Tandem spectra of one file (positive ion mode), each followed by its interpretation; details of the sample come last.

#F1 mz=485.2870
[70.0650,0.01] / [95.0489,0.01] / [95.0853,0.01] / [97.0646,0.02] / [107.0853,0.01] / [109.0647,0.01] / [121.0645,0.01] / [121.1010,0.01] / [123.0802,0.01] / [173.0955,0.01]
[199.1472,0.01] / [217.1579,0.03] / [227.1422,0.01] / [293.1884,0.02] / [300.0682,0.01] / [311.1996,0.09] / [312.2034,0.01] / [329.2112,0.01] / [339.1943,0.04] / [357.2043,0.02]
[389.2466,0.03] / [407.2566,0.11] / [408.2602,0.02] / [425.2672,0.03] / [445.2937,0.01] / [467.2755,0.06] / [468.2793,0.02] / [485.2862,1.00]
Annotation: Best ion formula, uncertain: C29H41O6+. It comes off at 4.9 min.
Peak formulas, by exact mass: 95.0489 C6H7O+; 95.0853 C7H11+; 97.0646 C6H9O+; 107.0853 C8H11+; 109.0647 C7H9O+; 121.0645 C8H9O+; 121.1010 C9H13+; 123.0802 C8H11O+; 173.0955 C12H13O+; 199.1472 C15H19+; 217.1579 C15H21O+; 227.1422 C16H19O+; 293.1884 C21H25O+; 311.1996 C21H27O2+; 329.2112 C21H29O3+; 339.1943 C22H27O3+; 357.2043 C22H29O4+; 389.2466 C27H33O2+ (C2H8O4 lost); 407.2566 C27H35O3+ (C2H6O3 lost); 425.2672 C27H37O4+ (C2H4O2 lost); 485.2862 precursor

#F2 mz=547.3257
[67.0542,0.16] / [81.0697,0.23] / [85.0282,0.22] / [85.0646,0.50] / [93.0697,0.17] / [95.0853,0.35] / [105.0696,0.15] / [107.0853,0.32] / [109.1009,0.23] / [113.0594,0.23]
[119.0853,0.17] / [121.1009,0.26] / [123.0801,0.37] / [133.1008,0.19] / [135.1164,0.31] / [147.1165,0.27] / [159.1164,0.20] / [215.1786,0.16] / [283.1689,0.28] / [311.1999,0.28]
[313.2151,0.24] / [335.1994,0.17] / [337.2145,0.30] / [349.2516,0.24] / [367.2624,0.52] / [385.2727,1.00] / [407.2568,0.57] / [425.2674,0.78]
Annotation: Likely formula C31H46O8 ([M+H]+, ion C31H47O8+). A better scan would help confirm this. It comes off at 4.9 min.
Peak formulas, by exact mass: 67.0542 C5H7+; 81.0697 C6H9+; 85.0282 C4H5O2+; 85.0646 C5H9O+; 93.0697 C7H9+; 95.0853 C7H11+; 105.0696 C8H9+; 107.0853 C8H11+; 109.1009 C8H13+; 113.0594 C6H9O2+; 119.0853 C9H11+; 121.1009 C9H13+; 123.0801 C8H11O+; 133.1008 C10H13+; 135.1164 C10H15+; 147.1165 C11H15+; 159.1164 C12H15+; 215.1786 C16H23+; 283.1689 C19H23O2+; 311.1999 C21H27O2+; 313.2151 C21H29O2+; 337.2145 C23H29O2+; 349.2516 C25H33O+; 367.2624 C25H35O2+; 385.2727 C25H37O3+; 425.2674 C27H37O4+

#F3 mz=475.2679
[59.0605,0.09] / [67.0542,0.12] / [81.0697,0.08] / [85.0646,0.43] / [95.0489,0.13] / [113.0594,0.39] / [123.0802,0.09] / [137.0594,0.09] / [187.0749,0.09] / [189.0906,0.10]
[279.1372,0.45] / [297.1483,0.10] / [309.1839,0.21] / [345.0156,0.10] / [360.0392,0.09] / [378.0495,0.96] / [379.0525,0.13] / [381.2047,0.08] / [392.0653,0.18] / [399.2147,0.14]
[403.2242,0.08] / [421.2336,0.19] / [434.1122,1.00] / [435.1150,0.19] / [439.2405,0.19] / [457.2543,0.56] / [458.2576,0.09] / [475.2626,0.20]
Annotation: Likely formula C27H38O7 ([M+H]+, ion C27H39O7+). Some main peaks are unassigned, so the spectrum may be mixed. It comes off at 4.9 min.

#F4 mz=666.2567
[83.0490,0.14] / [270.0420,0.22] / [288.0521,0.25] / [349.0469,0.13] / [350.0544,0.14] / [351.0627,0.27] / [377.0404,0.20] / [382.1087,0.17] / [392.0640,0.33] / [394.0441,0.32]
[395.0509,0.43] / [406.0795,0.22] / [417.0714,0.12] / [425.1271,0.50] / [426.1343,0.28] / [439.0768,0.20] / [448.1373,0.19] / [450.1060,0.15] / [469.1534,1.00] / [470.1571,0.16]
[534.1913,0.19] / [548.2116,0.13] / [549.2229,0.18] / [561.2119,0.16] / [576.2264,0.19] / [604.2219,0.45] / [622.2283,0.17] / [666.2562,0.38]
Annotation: Fragments with one fitting formula: 83.0490 C5H7O+. No confident formula. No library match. It comes off at 5.0 min.

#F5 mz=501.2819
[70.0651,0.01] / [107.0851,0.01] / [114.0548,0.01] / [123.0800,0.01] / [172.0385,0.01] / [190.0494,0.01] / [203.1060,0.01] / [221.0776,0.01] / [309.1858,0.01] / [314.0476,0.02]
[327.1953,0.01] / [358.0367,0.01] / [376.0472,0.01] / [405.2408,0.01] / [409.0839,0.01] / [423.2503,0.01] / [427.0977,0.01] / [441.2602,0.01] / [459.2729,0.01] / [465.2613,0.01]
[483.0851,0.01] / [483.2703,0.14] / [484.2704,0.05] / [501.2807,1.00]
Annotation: Likely formula C27H42O7 ([M+Na]+, ion C27H42NaO7+). A better scan would help confirm this. It comes off at 5.0 min.
Peak formulas, by exact mass: 203.1060 C13H15O2+; 221.0776 C10H14NaO4+; 327.1953 C21H27O3+; 423.2503 C25H36NaO4+ (C2H6O3 lost); 441.2602 C25H38NaO5+ (C2H4O2 lost); 459.2729 C27H39O6+ (H3NaO lost); 483.2703 C27H40NaO6+ (H2O lost); 501.2807 precursor

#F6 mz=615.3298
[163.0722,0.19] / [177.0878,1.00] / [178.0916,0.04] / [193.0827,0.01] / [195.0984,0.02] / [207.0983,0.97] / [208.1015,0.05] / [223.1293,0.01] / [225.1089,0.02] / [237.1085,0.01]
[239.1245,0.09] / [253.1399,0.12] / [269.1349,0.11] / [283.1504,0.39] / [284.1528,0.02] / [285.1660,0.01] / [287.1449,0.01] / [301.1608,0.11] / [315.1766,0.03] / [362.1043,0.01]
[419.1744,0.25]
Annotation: No confident formula. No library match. It comes off at 5.0 min.

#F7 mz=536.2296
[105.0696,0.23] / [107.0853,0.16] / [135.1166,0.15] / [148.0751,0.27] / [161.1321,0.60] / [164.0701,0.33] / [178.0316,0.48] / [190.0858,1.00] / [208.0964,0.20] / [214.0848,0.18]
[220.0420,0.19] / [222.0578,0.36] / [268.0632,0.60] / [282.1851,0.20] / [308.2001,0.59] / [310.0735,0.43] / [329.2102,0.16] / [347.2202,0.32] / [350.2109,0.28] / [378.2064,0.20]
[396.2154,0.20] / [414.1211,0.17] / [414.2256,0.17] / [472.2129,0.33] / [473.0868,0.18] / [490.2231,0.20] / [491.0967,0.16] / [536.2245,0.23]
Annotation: Best ion formula, uncertain: C27H38NO8S+. It comes off at 5.0 min.
Peak formulas, by exact mass: 105.0696 C8H9+; 107.0853 C8H11+; 135.1166 C10H15+; 148.0751 C9H10NO+; 161.1321 C12H17+; 164.0701 C9H10NO2+; 178.0316 C9H8NOS+; 190.0858 C11H12NO2+; 208.0964 C11H14NO3+; 214.0848 C13H12NO2+; 220.0420 C11H10NO2S+; 222.0578 C11H12NO2S+; 268.0632 C12H14NO4S+; 282.1851 C19H24NO+; 308.2001 C21H26NO+; 310.0735 C14H16NO5S+; 329.2102 C21H29O3+; 347.2202 C21H31O4+; 350.2109 C23H28NO2+; 396.2154 C24H30NO4+; 414.1211 C18H24NO8S+; 414.2256 C24H32NO5+; 472.2129 C26H34NO5S+ (CH2O2 + H2O lost); 490.2231 C26H36NO6S+ (CH2O2 lost); 536.2245 precursor

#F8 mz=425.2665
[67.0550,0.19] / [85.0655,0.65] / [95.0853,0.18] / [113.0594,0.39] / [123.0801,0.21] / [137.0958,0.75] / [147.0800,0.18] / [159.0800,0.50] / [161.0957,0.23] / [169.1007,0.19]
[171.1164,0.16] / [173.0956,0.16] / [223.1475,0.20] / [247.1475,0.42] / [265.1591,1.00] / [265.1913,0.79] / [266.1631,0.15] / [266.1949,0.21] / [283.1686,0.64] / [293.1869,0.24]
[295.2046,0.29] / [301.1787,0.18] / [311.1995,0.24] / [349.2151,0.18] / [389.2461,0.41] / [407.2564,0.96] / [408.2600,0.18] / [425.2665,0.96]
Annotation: Composition C27H37O4+; not identified further. It comes off at 5.0 min.
Peak formulas, by exact mass: 67.0550 C5H7+; 85.0655 C5H9O+; 95.0853 C7H11+; 113.0594 C6H9O2+; 123.0801 C8H11O+; 137.0958 C9H13O+; 147.0800 C10H11O+; 159.0800 C11H11O+; 161.0957 C11H13O+; 169.1007 C13H13+; 171.1164 C13H15+; 173.0956 C12H13O+; 223.1475 C17H19+; 247.1475 C19H19+; 283.1686 C19H23O2+; 295.2046 C21H27O+; 301.1787 C19H25O3+; 311.1995 C21H27O2+; 349.2151 C24H29O2+ (C3H8O2 lost); 389.2461 C27H33O2+ (2 H2O lost); 407.2564 C27H35O3+ (H2O lost); 425.2665 precursor

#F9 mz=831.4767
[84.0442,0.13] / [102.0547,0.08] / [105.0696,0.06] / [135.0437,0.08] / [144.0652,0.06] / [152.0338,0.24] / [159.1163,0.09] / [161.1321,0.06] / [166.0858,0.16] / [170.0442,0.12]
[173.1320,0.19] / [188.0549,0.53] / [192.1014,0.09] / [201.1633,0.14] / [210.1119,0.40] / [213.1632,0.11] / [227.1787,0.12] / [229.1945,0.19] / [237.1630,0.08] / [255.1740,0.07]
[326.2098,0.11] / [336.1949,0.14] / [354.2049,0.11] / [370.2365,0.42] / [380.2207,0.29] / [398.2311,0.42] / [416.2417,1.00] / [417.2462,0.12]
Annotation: Best ion formula, uncertain: C48H67N2O10+. It comes off at 5.0 min.
Peak formulas, by exact mass: 84.0442 C4H6NO+; 102.0547 C4H8NO2+; 105.0696 C8H9+; 135.0437 C8H7O2+; 144.0652 C6H10NO3+; 152.0338 C7H6NO3+; 159.1163 C12H15+; 161.1321 C12H17+; 166.0858 C9H12NO2+; 170.0442 C7H8NO4+; 173.1320 C13H17+; 188.0549 C7H10NO5+; 192.1014 C11H14NO2+; 201.1633 C15H21+; 210.1119 C11H16NO3+; 213.1632 C16H21+; 227.1787 C17H23+; 229.1945 C17H25+; 237.1630 C18H21+; 255.1740 C18H23O+; 326.2098 C21H28NO2+; 336.1949 C22H26NO2+; 354.2049 C22H28NO3+; 370.2365 C23H32NO3+; 380.2207 C24H30NO3+; 398.2311 C24H32NO4+; 416.2417 C24H34NO5+

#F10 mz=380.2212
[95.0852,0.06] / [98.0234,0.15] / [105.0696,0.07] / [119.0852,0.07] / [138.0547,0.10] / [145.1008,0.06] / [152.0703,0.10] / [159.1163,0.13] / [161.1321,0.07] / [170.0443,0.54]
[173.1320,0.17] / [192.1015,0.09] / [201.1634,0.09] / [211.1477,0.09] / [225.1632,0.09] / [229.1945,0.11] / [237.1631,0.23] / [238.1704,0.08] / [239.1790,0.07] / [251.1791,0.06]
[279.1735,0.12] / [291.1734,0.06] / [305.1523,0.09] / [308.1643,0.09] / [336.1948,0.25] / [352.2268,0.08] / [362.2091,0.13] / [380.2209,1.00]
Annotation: Composition C24H30NO3+; not identified further. A better scan would help confirm this. It comes off at 5.0 min.
Peak formulas, by exact mass: 95.0852 C7H11+; 98.0234 C4H4NO2+; 105.0696 C8H9+; 119.0852 C9H11+; 138.0547 C7H8NO2+; 145.1008 C11H13+; 152.0703 C8H10NO2+; 159.1163 C12H15+; 161.1321 C12H17+; 173.1320 C13H17+; 192.1015 C11H14NO2+; 201.1634 C15H21+; 211.1477 C16H19+; 225.1632 C17H21+; 229.1945 C17H25+; 237.1631 C18H21+; 238.1704 C18H22+•; 239.1790 C18H23+; 251.1791 C19H23+; 279.1735 C20H23O+; 291.1734 C21H23O+ (C3H7NO2 lost); 305.1523 C21H21O2+ (C3H9NO lost); 308.1643 C20H22NO2+ (C4H8O lost); 336.1948 C22H26NO2+ (C2H4O lost); 352.2268 C23H30NO2+ (CO lost); 380.2209 precursor

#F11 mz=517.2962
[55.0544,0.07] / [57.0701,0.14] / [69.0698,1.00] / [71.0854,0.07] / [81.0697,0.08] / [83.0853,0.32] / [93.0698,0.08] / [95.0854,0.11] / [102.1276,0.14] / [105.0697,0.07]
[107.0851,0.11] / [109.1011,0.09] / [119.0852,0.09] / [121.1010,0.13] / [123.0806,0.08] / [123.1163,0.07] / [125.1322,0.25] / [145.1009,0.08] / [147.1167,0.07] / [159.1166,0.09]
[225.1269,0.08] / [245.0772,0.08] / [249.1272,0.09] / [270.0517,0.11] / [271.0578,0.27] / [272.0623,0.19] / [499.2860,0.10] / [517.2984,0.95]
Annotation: Best ion formula, uncertain: C22H41N6O8+. This spectrum alone may not be enough to confirm it. It comes off at 5.1 min.
Peak formulas, by exact mass: 55.0544 C4H7+; 57.0701 C4H9+; 69.0698 C5H9+; 71.0854 C5H11+; 81.0697 C6H9+; 83.0853 C6H11+; 93.0698 C7H9+; 95.0854 C7H11+; 102.1276 C6H16N+; 105.0697 C8H9+; 107.0851 C8H11+; 109.1011 C8H13+; 119.0852 C9H11+; 121.1010 C9H13+; 123.0806 C8H11O+; 123.1163 C9H15+; 125.1322 C9H17+; 145.1009 C11H13+; 147.1167 C11H15+; 159.1166 C12H15+; 225.1269 C16H17O+; 245.0772 C10H9N6O2+; 249.1272 C18H17O+; 270.0517 C15H10O5+•; 271.0578 C13H9N3O4+•; 272.0623 C8H10N5O6+; 499.2860 C22H39N6O7+ (H2O lost); 517.2984 precursor

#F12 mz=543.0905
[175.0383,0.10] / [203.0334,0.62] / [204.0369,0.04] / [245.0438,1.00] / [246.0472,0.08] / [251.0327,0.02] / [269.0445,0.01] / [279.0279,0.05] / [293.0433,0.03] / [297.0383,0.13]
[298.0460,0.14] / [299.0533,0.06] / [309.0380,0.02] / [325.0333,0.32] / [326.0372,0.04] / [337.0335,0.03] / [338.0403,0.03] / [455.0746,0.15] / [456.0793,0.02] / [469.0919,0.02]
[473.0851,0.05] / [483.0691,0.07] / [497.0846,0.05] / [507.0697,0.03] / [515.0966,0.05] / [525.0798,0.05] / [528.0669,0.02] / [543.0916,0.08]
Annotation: Likely formula C29H18O11 ([M+H]+, ion C29H19O11+). It comes off at 5.1 min.
Peak formulas, by exact mass: 175.0383 C10H7O3+; 203.0334 C11H7O4+; 245.0438 C13H9O5+; 297.0383 C16H9O6+; 298.0460 C16H10O6+•; 299.0533 C16H11O6+; 325.0333 C17H9O7+; 455.0746 C26H15O8+ (C3H4O3 lost); 473.0851 C26H17O9+ (C3H2O2 lost); 483.0691 C27H15O9+ (C2H4O2 lost); 497.0846 C28H17O9+ (CH2O2 lost); 515.0966 C28H19O10+ (CO lost); 525.0798 C29H17O10+ (H2O lost); 543.0916 precursor

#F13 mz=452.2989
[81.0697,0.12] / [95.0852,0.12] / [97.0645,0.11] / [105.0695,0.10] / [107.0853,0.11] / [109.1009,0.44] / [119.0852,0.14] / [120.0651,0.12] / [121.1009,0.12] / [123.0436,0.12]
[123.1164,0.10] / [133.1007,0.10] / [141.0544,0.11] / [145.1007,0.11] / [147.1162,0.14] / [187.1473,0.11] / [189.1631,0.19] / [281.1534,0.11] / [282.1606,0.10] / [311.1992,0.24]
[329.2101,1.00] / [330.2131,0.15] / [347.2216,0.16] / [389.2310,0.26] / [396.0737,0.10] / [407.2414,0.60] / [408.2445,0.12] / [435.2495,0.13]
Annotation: Likely formula C25H38O6 ([M+NH4]+, ion C25H42NO6+). It comes off at 5.1 min.
Peak formulas, by exact mass: 81.0697 C6H9+; 95.0852 C7H11+; 97.0645 C6H9O+; 105.0695 C8H9+; 107.0853 C8H11+; 109.1009 C8H13+; 119.0852 C9H11+; 121.1009 C9H13+; 123.0436 C7H7O2+; 123.1164 C9H15+; 133.1007 C10H13+; 141.0544 C7H9O3+; 145.1007 C11H13+; 147.1162 C11H15+; 187.1473 C14H19+; 189.1631 C14H21+; 347.2216 C21H31O4+; 389.2310 C23H33O5+ (C2H9NO lost); 407.2414 C23H35O6+ (C2H7N lost)

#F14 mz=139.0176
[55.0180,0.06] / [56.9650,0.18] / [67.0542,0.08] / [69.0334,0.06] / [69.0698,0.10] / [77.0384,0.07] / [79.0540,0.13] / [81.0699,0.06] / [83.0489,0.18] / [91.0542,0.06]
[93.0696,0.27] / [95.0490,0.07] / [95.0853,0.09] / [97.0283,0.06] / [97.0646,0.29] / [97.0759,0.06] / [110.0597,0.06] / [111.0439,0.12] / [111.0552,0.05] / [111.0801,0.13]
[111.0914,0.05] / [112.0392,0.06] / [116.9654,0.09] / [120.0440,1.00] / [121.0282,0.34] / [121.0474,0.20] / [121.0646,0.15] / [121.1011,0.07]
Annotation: Likely calcium adduct ion: CaC4H7N2O+. A better scan would help confirm this. It comes off at 5.2 min.

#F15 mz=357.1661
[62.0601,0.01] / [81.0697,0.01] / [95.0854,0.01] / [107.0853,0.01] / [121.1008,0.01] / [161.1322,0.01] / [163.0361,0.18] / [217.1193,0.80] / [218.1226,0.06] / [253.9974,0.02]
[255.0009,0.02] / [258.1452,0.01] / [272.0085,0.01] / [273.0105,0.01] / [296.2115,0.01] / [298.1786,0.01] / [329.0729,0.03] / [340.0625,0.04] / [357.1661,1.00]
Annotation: Likely formula C19H26O5 ([M+Na]+, ion C19H26NaO5+). It comes off at 5.2 min.
Peak formulas, by exact mass: 163.0361 C7H8NaO3+; 217.1193 C12H18NaO2+; 357.1661 precursor

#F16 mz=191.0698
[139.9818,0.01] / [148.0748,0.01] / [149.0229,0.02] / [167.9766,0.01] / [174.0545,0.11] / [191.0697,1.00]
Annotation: Composition C11H11O3+; not identified further. A better scan would help confirm this. It comes off at 5.2 min.

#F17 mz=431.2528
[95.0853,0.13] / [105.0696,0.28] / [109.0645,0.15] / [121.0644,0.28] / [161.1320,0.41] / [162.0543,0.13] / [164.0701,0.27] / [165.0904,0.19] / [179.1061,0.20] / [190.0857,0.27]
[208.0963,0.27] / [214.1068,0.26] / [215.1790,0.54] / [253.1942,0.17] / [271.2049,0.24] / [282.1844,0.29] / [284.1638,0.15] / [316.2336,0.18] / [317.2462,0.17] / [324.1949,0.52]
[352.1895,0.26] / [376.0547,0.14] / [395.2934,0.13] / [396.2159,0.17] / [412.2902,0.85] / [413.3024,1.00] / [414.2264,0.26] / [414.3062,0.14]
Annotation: Likely formula C24H31NO5 ([M+NH4]+, ion C24H35N2O5+). It comes off at 5.2 min.
Peak formulas, by exact mass: 95.0853 C7H11+; 105.0696 C8H9+; 109.0645 C7H9O+; 121.0644 C8H9O+; 161.1320 C12H17+; 162.0543 C9H8NO2+; 164.0701 C9H10NO2+; 165.0904 C10H13O2+; 179.1061 C11H15O2+; 190.0857 C11H12NO2+; 208.0963 C11H14NO3+; 214.1068 C10H16NO4+; 215.1790 C16H23+; 253.1942 C19H25+; 271.2049 C19H27O+; 282.1844 C19H24NO+; 284.1638 C18H22NO2+; 317.2462 C21H33O2+; 324.1949 C21H26NO2+; 352.1895 C22H26NO3+ (C2H9NO2 lost); 396.2159 C24H30NO4+ (H2O + NH3 lost); 414.2264 C24H32NO5+ (NH3 lost)

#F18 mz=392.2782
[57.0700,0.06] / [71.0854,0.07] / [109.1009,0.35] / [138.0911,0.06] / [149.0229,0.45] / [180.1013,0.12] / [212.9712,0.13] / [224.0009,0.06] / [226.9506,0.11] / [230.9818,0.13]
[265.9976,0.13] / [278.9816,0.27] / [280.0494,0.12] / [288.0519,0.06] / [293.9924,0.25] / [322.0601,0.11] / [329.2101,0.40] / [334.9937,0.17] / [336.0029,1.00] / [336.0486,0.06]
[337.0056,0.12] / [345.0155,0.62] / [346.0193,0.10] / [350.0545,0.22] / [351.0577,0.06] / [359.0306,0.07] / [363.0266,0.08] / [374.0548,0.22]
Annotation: Composition C23H38NO4+; not identified further. A better scan would help confirm this. It comes off at 5.2 min.

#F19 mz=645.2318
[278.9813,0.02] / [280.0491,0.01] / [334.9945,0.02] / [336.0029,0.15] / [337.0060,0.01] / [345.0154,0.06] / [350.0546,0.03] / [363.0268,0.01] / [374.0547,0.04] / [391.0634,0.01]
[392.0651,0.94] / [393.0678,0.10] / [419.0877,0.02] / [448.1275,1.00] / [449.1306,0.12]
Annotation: Best ion formula, uncertain: C33H39O13+. The selected precursor is its M+2 isotope peak. It comes off at 5.2 min.

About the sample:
Organism or sample type: Alternaria
MS platform: Q Exactive
This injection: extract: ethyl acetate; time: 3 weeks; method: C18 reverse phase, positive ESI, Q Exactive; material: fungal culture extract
Dataset: Chemical and Genetic Fungal Diversity
Tags: LCMS, ALTERNARIA
Accession: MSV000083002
